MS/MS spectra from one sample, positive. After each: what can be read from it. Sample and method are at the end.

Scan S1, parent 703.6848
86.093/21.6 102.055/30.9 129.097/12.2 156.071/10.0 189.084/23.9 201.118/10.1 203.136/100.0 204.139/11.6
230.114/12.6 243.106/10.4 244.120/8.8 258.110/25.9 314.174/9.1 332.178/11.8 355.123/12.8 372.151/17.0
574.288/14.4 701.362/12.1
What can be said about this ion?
Small ions: 102.055 C4H8NO2+. Eluted at 202 s.

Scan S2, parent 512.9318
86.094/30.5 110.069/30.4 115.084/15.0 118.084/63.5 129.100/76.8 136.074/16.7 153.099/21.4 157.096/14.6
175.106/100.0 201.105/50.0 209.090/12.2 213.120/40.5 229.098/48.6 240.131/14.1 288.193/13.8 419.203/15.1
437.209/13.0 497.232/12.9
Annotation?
Small ions: 118.084 C5H12NO2+, 115.084 C5H11N2O+, 86.094 C5H12N+. Commonly read as 86.094 (leucine or isoleucine immonium), though other structures fit. Eluted at 203 s.

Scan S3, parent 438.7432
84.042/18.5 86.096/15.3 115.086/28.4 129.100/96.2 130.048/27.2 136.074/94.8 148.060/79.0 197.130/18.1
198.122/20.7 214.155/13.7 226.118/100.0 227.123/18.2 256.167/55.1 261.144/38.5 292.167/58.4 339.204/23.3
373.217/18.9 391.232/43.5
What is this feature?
Small ions: 115.086 C5H11N2O+, 86.096 C5H12N+. Commonly read as 86.096 (leucine or isoleucine immonium), though other structures fit. Eluted at 204 s.

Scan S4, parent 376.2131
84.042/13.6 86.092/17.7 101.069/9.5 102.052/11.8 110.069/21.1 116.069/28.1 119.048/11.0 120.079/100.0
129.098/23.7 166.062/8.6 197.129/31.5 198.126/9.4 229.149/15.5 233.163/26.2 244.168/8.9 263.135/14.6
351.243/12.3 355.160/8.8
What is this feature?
Small ions: 116.069 C5H10NO2+, 101.069 C4H9N2O+. Eluted at 207 s.

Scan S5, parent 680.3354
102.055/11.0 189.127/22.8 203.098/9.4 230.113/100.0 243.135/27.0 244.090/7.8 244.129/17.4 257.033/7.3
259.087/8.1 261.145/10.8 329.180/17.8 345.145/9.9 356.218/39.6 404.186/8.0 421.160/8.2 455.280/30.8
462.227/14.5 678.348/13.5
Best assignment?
Small ions: 102.055 C4H8NO2+. Eluted at 208 s.

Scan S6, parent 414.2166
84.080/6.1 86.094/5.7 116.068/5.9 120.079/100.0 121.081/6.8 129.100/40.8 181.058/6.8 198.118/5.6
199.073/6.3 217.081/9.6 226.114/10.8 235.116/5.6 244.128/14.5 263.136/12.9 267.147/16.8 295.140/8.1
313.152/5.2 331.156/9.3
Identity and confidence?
Small ions: 116.068 C5H10NO2+, 84.080 C5H10N+. Eluted at 208 s.

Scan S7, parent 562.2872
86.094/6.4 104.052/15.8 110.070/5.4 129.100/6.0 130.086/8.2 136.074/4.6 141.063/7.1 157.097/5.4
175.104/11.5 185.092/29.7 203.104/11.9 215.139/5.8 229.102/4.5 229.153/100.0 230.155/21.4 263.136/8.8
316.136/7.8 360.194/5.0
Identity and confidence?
Likely formula C24H43N5O8S ([M+H]+, ion C24H44N5O8S+). Eluted at 209 s.
Assigned peaks: 263.136 C14H19N2O3+; 229.153 C11H21N2O3+; 203.104 C13H15O2+; 185.092 C8H13N2O3+; 157.097 C7H13N2O2+; 136.074 C8H10NO+; 130.086 C6H12NO2+; 129.100 C6H13N2O+; 110.070 C5H8N3+; 104.052 C4H10NS+; 86.094 C5H12N+

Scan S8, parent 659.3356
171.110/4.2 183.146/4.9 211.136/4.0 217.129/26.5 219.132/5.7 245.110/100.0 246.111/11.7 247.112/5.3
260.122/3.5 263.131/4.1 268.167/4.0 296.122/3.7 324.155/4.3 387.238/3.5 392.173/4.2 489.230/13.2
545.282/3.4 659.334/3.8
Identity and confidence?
[M+H]+ of C32H46N6O9; probably CC(NC(=O)C(N)C(C)C)C(=O)N1CCCC1C(=O)NC(Cc1ccccc1)C(=O)N1CCCC1C(=O)NC(CCC(=O)O)C(=O)O or a near isomer. Class: Carboxylic acids and derivatives. Eluted at 209 s.
Possible structures for C32H46N6O9 [M+H]+ (probability): CC(NC(=O)C(N)C(C)C)C(=O)N1CCCC1C(=O)NC(Cc1ccccc1)C(=O)N1CCCC1C(=O)NC(CCC(=O)O)C(=O)O, p=0.76; none of these, p=0.24
Assigned peaks: 659.334 C32H47N6O9+ precursor; 263.131 C9H19N4O5+; 211.136 C6H19N4O4+

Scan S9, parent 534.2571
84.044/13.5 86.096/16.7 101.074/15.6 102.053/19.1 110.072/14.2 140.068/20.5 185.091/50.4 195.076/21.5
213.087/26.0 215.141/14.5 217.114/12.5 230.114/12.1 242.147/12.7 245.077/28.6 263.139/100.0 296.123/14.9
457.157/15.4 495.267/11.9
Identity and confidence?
Small ions: 102.053 C4H8NO2+, 86.096 C5H12N+. Commonly read as 86.096 (leucine or isoleucine immonium), though other structures fit. Eluted at 212 s.

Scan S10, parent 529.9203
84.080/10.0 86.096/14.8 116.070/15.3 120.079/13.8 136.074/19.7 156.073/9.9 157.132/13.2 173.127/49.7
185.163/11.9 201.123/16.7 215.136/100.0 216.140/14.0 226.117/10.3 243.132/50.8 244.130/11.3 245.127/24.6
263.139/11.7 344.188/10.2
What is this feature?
Small ions: 116.070 C5H10NO2+, 86.096 C5H12N+, 84.080 C5H10N+. Eluted at 212 s.

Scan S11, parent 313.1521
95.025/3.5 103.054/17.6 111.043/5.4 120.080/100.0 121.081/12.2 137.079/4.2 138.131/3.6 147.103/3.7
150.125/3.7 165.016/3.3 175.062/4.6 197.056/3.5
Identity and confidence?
[M+H]+ of C18H20N2O3; probably Phe-Phe, NC(Cc1ccccc1)C(=O)NC(Cc1ccccc1)C(=O)O or a near isomer. Class: Carboxylic acids and derivatives. Eluted at 216 s.
Possible structures for C18H20N2O3 [M+H]+ (probability): Phe-Phe, NC(Cc1ccccc1)C(=O)NC(Cc1ccccc1)C(=O)O, p=0.88; none of these, p=0.12
Assigned peaks: 120.080 C8H10N+; 111.043 C6H7O2+; 103.054 C8H7+

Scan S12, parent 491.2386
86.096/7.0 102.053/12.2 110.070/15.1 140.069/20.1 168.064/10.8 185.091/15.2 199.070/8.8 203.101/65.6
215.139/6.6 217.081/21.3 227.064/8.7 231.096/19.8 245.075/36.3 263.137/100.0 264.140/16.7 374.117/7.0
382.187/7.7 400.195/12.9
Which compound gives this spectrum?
Small ions: 102.053 C4H8NO2+, 86.096 C5H12N+. Eluted at 217 s.

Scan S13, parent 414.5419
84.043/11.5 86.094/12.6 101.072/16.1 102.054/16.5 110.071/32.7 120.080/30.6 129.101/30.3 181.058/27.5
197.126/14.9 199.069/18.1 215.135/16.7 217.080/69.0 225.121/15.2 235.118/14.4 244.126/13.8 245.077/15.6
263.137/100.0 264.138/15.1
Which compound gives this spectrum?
Small ions: 102.054 C4H8NO2+, 101.072 C4H9N2O+, 86.094 C5H12N+. Eluted at 217 s.

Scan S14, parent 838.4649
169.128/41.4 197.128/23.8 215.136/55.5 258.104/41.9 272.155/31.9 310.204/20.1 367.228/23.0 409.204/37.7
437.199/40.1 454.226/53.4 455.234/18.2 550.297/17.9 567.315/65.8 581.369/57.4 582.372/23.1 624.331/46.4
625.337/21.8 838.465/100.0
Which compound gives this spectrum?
Tentatively CC(C)CC(NC(=O)C(NC(=O)C1CCCN1C(=O)C(CCC(=O)O)NC(=O)C(N)CCC(N)=O)C(C)C)C(=O)NCC(=O)N1CCCC1C(=O)NC(C(=O)O)C(C)C or a related isomer (C38H63N9O12, [M+H]+). Eluted at 217 s.
Possible structures for C38H63N9O12 [M+H]+ (probability): CC(C)CC(NC(=O)C(NC(=O)C1CCCN1C(=O)C(CCC(=O)O)NC(=O)C(N)CCC(N)=O)C(C)C)C(=O)NCC(=O)N1CCCC1C(=O)NC(C(=O)O)C(C)C, p=0.30; none of these, p=0.70

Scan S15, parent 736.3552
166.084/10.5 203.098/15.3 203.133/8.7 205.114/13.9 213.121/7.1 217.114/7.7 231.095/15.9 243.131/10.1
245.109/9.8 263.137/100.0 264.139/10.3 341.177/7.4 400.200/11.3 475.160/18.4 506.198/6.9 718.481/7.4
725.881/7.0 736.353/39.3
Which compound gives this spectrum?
Not annotated. Eluted at 218 s.

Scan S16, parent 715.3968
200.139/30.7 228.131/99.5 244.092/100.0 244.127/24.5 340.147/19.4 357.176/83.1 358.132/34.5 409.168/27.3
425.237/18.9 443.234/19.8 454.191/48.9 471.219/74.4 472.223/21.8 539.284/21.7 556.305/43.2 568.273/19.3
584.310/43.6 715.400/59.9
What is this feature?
Likely formula C31H54N8O11 ([M+H]+, ion C31H55N8O11+). A better scan would help confirm this. Eluted at 220 s.
Assigned peaks: 454.191 C19H28N5O8+; 228.131 C10H18N3O3+

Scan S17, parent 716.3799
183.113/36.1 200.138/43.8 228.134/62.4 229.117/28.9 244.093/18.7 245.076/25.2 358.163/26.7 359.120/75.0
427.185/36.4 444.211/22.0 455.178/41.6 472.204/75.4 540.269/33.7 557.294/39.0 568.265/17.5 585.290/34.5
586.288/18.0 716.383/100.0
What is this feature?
Likely formula C31H53N7O12 ([M+H]+, ion C31H54N7O12+). Eluted at 225 s.
Assigned peaks: 716.383 C31H54N7O12+ precursor; 200.138 C9H18N3O2+; 183.113 C9H15N2O2+

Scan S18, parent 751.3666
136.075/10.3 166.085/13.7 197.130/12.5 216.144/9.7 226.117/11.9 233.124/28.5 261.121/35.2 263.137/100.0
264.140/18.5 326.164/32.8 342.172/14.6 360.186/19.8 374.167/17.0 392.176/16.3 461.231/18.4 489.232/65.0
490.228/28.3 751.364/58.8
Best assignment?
Tentatively CC(C)C(NC(=O)C1CCCN1C(=O)C(N)Cc1ccc(O)cc1)C(=O)NC(CCC(=O)O)C(=O)N1CCCC1C(=O)NC(Cc1ccccc1)C(=O)O or a related isomer (C38H50N6O10, [M+H]+). Eluted at 230 s.
Possible structures for C38H50N6O10 [M+H]+ (probability): CC(C)C(NC(=O)C1CCCN1C(=O)C(N)Cc1ccc(O)cc1)C(=O)NC(CCC(=O)O)C(=O)N1CCCC1C(=O)NC(Cc1ccccc1)C(=O)O, p=0.51; CC(C)C(NC(=O)C(N)Cc1ccc(O)cc1)C(=O)N1CCCC1C(=O)NC(CCC(=O)O)C(=O)N1CCCC1C(=O)NC(Cc1ccccc1)C(=O)O, p=0.11; none of these, p=0.38
Assigned peaks: 751.364 C38H51N6O10+ precursor; 263.137 C14H19N2O3+; 261.121 C14H17N2O3+; 226.117 C10H16N3O3+; 216.144 C8H18N5O2+; 197.130 C15H17+; 166.085 C9H12NO2+; 136.075 C8H10NO+

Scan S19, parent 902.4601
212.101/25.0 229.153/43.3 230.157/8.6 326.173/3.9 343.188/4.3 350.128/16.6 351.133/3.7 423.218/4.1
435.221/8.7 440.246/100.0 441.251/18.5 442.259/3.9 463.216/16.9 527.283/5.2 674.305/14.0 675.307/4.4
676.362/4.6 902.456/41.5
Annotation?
Tentatively CCC(C)C(NC(=O)C1CCCN1C(=O)C(CC(N)=O)NC(=O)C1CCCN1C(=O)C(NC(=O)C(CC(=O)O)NC(=O)C(CO)NC(=O)C(N)Cc1ccccc1)C(C)CC)C(=O)O or a related isomer (C42H63N9O13, [M+H]+). Class: Peptidomimetics. Eluted at 231 s.
Possible structures for C42H63N9O13 [M+H]+ (probability): CCC(C)C(NC(=O)C1CCCN1C(=O)C(CC(N)=O)NC(=O)C1CCCN1C(=O)C(NC(=O)C(CC(=O)O)NC(=O)C(CO)NC(=O)C(N)Cc1ccccc1)C(C)CC)C(=O)O, p=0.28; none of these, p=0.72
Assigned peaks: 902.456 C42H64N9O13+ precursor; 229.153 C11H21N2O3+; 212.101 C9H14N3O3+

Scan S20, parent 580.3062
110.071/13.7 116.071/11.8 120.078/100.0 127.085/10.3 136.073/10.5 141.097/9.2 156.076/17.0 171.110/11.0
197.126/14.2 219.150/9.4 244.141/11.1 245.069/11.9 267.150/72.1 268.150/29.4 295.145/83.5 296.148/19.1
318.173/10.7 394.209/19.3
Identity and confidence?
Best ion formula, uncertain: C31H42N5O6+. A better scan would help confirm this. Eluted at 232 s.
Possible structures for C31H41N5O6 [M+H]+ (probability): CC(NC(=O)C(NC(=O)C(Cc1ccccc1)NC(=O)C(N)Cc1ccccc1)C(C)C)C(=O)N1CCCC1C(=O)O, p=0.29; CC(C)CC(N)C(=O)NCC(=O)NC(Cc1ccccc1)C(=O)NC(Cc1ccccc1)C(=O)N1CCCC1C(=O)O, p=0.03; none of these, p=0.68
Assigned peaks: 318.173 C12H24N5O5+; 267.150 C10H23N2O6+; 245.069 C16H9N2O+; 244.141 C14H18N3O+; 197.126 C10H17N2O2+; 171.110 C8H15N2O2+; 156.076 C6H10N3O2+; 136.073 C8H10NO+; 127.085 C6H11N2O+; 120.078 C8H10N+; 116.071 C5H10NO2+; 110.071 C5H8N3+

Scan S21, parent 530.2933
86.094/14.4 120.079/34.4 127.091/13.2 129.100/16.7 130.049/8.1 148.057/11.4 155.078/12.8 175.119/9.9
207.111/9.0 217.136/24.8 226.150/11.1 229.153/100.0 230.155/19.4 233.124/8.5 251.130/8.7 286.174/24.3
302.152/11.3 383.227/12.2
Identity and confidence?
Tentatively CCC(C)C(NC(=O)C1CCCN1C(=O)CNC(=O)C1CCCN1C(=O)C(N)Cc1ccccc1)C(=O)O or a related isomer (C27H39N5O6, [M+H]+). Class: Polypeptides. A better scan would help confirm this. Eluted at 233 s.
Possible structures for C27H39N5O6 [M+H]+ (probability): CCC(C)C(NC(=O)C1CCCN1C(=O)CNC(=O)C1CCCN1C(=O)C(N)Cc1ccccc1)C(=O)O, p=0.33; CC(C)CC(NC(=O)C1CCCN1C(=O)CNC(=O)C1CCCN1C(=O)C(N)Cc1ccccc1)C(=O)O (in silico), p=0.07; CCC(C)C(NC(=O)C1CCCN1C(=O)C(Cc1ccccc1)NC(=O)C1CCCN1C(=O)CN)C(=O)O, p=0.03; none of these, p=0.57
Assigned peaks: 251.130 C8H19N4O5+; 229.153 C11H21N2O3+; 207.111 C11H15N2O2+; 130.049 C5H8NO3+; 120.079 C8H10N+; 86.094 C5H12N+

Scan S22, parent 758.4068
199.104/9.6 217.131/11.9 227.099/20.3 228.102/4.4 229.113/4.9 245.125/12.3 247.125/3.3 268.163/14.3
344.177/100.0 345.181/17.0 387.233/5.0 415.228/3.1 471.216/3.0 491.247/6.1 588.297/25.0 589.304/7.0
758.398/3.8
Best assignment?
Likely formula C37H55N7O10 ([M+H]+, ion C37H56N7O10+). Class: Carboxylic acids and derivatives. Eluted at 234 s.
Possible structures for C37H55N7O10 [M+H]+ (probability): CC(NC(=O)C(N)C(C)C)C(=O)N1CCCC1C(=O)NC(Cc1ccccc1)C(=O)N1CCCC1C(=O)NC(CCC(=O)O)C(=O)NC(C(=O)O)C(C)C (in silico), p=0.22; none of these, p=0.78
Assigned peaks: 758.398 C37H56N7O10+ precursor; 268.163 C13H22N3O3+; 245.125 C14H17N2O2+; 229.113 C5H17N4O6+; 217.131 C13H17N2O+

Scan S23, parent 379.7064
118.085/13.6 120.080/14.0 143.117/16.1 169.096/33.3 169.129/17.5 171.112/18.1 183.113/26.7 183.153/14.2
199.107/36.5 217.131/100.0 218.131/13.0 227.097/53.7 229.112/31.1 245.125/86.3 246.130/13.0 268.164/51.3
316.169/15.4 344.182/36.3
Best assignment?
Small ions: 118.085 C5H12NO2+. Eluted at 234 s.

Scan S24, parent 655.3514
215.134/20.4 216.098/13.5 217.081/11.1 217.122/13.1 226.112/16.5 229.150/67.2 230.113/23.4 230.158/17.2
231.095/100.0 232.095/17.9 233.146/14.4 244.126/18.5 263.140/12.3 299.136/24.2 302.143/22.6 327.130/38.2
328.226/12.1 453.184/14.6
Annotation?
Best ion formula, uncertain: C34H48N5O8+. The selected precursor is its M+1 isotope peak. Eluted at 234 s.

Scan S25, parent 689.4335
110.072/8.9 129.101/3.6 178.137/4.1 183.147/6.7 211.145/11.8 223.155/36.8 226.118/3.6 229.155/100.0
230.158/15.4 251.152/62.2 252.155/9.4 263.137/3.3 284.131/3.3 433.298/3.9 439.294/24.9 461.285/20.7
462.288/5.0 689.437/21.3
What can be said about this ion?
Likely formula C34H56N8O7 ([M+H]+, ion C34H57N8O7+). A better scan would help confirm this. Eluted at 235 s.
Possible structures for C34H56N8O7 [M+H]+ (probability): CC(C)CC(NC(=O)C1CCCN1C(=O)C(CC(C)C)NC(=O)C1CCCN1C(=O)C(CC(C)C)NC(=O)C(N)Cc1cnc[nH]1)C(=O)O, p=0.25; none of these, p=0.75
Assigned peaks: 229.155 C16H21O+; 211.145 C16H19+; 183.147 C10H19N2O+

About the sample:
Source: Mus musculus
Mass spectrometer: maXis
Preparation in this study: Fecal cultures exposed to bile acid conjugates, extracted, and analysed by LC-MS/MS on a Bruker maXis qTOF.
Material: fecal culture
Method: LC-MS maXis
Treatment: Tyr-conjugated bile acid
Dose: 5 uM
Dataset: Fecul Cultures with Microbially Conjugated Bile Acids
